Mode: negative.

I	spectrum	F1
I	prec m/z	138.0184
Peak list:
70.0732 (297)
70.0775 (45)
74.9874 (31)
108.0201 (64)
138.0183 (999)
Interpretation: Reads as inorganic or metal-containing ion. This scan alone may not settle the call. (p = 0.78). Eluted at 31.2 min. Energy setting: 21.5.

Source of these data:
Organism: Solanum lycopersicum
Mass spectrometer: Thermo Q Exactive Plus Orbitrap
Extract: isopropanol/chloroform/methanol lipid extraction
Strain: Moneymaker
Treatment: hypoxia (48 h waterlogging)
Material: roots
Method: C30 reversed phase, negative mode
Sample: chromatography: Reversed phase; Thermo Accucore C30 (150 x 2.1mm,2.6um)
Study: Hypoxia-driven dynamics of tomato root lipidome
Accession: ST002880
